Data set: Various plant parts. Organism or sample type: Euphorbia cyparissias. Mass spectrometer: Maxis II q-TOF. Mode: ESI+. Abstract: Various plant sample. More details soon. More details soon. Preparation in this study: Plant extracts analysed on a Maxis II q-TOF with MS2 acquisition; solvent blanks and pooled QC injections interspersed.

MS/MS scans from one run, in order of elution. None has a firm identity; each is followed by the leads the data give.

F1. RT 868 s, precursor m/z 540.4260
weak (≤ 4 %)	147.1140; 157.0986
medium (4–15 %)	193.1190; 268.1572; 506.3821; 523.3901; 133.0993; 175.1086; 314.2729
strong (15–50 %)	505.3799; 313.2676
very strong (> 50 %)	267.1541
Best ion formula, uncertain: C31H58NO6+. This scan alone may not settle the call. Some main peaks are unassigned, so the spectrum may be mixed.

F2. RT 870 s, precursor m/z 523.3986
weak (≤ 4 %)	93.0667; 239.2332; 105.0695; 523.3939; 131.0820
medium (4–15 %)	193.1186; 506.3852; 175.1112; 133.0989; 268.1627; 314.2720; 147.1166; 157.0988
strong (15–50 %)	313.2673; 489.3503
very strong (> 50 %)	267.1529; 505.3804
Best ion formula, uncertain: C31H55O6+. Another ion of the same compound would help confirm this. Some main peaks are unassigned, so the spectrum may be mixed.

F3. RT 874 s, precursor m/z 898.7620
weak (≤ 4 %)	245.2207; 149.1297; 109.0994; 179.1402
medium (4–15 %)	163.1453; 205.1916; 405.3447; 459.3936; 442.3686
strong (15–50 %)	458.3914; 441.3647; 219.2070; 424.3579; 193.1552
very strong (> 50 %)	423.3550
Best ion formula, uncertain: C60H100NO4+. Another ion of the same compound would help confirm this. Some main peaks are unassigned, so the spectrum may be mixed.

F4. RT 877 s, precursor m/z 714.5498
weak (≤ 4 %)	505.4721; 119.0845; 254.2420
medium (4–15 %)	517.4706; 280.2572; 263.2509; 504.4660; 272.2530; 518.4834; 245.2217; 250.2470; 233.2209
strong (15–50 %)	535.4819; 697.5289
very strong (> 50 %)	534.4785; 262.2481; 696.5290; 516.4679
Tentatively the lipid HexCer 34:2;O3 (C40H75NO9, [M+H]+).

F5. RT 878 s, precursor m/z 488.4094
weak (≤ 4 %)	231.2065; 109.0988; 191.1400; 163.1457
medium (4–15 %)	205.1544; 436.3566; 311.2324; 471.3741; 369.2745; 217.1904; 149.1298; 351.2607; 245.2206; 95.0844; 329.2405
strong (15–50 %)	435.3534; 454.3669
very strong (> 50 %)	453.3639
Ion C31H54NO3+, likely [M+NH4]+ of C31H50O3; structure open.

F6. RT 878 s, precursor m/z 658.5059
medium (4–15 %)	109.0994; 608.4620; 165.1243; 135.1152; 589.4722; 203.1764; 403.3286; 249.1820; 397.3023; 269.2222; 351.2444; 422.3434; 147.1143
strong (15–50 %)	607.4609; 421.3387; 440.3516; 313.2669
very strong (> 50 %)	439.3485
Best ion formula, uncertain: C40H68NO6+. This scan alone may not settle the call. Confidence 0.76.
Annotated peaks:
  249.1820: C16H25O2+
  135.1152: C10H15+
  109.0994: C8H13+

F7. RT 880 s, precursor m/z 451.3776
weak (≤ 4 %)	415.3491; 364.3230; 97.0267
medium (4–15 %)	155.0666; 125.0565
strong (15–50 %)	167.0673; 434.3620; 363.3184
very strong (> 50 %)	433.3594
Best ion formula, uncertain: C28H51O4+. This scan alone may not settle the call. Some main peaks are unassigned, so the spectrum may be mixed.

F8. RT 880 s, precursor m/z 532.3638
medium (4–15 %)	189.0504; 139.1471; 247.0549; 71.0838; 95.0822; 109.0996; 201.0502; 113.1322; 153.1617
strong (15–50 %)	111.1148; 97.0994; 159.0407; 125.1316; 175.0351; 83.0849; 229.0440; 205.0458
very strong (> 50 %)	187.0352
Fragments with one fitting formula: 153.1617 C11H21+, 139.1471 C10H19+, 125.1316 C9H17+, 113.1322 C8H17+, 111.1148 C8H15+, 97.0994 C7H13+, 83.0849 C6H11+, 71.0838 C5H11+. No formula scored well. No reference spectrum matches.

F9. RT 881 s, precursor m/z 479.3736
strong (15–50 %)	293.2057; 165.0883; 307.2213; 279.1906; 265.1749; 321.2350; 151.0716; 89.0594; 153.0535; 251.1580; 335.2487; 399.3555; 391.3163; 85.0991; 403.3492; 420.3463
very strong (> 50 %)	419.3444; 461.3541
Best ion formula, uncertain: C29H51O5+. This scan alone may not settle the call. Some main peaks are unassigned, so the spectrum may be mixed.

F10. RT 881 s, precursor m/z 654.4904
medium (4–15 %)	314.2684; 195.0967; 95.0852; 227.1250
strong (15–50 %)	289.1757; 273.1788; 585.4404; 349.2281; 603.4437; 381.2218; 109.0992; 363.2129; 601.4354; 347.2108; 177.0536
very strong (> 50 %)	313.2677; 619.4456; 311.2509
Best ion formula, uncertain: C37H68NO8+. This scan alone may not settle the call. Some main peaks are unassigned, so the spectrum may be mixed.

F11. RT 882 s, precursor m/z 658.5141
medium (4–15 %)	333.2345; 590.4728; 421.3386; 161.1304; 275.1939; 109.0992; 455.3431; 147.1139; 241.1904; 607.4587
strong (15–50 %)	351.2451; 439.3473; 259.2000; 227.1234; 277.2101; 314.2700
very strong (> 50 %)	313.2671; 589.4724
Best ion formula, uncertain: C37H70NO8+. The selected precursor is its M+2 isotope peak.

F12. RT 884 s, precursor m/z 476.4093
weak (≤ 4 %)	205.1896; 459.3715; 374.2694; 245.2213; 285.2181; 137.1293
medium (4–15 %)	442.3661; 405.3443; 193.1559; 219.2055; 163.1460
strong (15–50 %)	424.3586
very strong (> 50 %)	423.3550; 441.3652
Ion C30H54NO3+, likely [M+NH4]+ of C30H50O3; structure open.

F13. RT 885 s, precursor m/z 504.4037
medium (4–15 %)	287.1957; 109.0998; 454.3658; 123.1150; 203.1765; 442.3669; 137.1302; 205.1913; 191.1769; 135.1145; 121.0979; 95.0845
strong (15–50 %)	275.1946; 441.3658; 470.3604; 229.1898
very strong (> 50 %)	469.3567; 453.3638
The ion is C31H54NO4+. This scan alone may not settle the call.

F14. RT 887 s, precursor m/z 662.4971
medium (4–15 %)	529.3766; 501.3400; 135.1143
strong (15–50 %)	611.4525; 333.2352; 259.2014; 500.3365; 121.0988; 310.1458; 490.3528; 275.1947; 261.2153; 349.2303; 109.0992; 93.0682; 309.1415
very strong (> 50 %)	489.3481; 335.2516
Best ion formula, uncertain: C37H69NNaO7+. Another ion of the same compound would help confirm this. Confidence 0.86.
Annotated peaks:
  349.2303: C19H34NaO4+
  335.2516: C19H36NaO3+
  275.1947: C16H28NaO2+
  261.2153: C16H30NaO+
  259.2014: C16H28NaO+

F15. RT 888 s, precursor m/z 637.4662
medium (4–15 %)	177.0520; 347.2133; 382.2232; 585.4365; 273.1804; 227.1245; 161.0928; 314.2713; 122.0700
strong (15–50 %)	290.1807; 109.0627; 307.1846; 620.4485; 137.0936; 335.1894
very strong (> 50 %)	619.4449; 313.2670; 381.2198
Best ion formula, uncertain: C37H65O8+. Another ion of the same compound would help confirm this. Some main peaks are unassigned, so the spectrum may be mixed.

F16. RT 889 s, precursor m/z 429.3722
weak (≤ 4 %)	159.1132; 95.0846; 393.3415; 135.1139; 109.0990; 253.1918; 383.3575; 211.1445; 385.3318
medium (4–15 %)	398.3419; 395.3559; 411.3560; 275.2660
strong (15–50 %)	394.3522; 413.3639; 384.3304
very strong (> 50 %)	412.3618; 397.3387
Best ion formula, uncertain: C29H49O2+. This scan alone may not settle the call. Some main peaks are unassigned, so the spectrum may be mixed.

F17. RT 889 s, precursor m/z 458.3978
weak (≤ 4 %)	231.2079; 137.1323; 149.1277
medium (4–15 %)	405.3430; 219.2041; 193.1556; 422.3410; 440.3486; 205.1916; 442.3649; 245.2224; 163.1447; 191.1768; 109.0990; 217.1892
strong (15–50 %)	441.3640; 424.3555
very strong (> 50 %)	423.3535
Ion C30H52NO2+, likely [M+NH4]+ of C30H48O2; structure open.

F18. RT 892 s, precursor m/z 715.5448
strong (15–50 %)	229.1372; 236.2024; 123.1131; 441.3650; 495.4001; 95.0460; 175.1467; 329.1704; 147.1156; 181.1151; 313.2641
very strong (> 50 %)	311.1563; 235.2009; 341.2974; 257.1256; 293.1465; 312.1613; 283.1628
No formula scored well. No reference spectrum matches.

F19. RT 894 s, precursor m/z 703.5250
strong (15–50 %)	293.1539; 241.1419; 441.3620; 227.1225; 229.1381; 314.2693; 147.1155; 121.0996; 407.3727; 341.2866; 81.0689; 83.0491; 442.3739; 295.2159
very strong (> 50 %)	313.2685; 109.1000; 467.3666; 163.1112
No formula scored well. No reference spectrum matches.

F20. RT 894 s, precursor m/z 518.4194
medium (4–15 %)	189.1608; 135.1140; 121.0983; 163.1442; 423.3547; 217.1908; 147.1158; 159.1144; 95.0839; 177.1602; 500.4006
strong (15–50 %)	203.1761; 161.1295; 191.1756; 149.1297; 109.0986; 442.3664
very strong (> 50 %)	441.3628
The ion is C32H56NO4+. This scan alone may not settle the call. Some main peaks are unassigned, so the spectrum may be mixed.

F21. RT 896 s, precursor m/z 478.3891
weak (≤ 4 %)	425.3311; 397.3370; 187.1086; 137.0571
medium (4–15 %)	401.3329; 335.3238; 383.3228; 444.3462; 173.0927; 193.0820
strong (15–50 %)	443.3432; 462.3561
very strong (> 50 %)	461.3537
Ion C29H52NO4+, likely [M+NH4]+ of C29H48O4; structure open.

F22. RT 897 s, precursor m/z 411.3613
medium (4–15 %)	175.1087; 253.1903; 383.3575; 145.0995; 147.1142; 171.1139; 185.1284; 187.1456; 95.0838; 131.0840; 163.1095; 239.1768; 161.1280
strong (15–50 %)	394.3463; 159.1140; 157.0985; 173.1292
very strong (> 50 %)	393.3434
Ranked ion formulas (unconfirmed): C24H47N2O3+ (88% of fragment height). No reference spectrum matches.

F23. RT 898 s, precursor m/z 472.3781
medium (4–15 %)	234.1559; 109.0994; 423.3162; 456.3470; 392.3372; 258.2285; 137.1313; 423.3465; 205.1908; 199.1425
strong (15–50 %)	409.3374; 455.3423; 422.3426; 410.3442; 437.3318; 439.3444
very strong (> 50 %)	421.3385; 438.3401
Best ion formula, uncertain: C30H50NO3+. This scan alone may not settle the call. Confidence 0.69.
Annotated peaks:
  438.3401: C29H44NO2+ loss of CH6O
  410.3442: C28H44NO+ loss of C2H6O2
  137.1313: C10H17+
  109.0994: C8H13+

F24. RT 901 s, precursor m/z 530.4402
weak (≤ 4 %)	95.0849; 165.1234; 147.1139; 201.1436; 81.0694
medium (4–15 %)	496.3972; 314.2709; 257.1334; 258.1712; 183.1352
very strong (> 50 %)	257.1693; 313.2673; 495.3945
The ion is C30H60NO6+. This scan alone may not settle the call. Some main peaks are unassigned, so the spectrum may be mixed.

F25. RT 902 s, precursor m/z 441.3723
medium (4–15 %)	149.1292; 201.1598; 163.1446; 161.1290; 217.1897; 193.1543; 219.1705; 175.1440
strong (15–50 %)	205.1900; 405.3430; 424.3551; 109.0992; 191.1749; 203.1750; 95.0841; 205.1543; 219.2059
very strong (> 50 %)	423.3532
Ranked ion formulas (unconfirmed): C25H49N2O4+ (91% of fragment height). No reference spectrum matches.
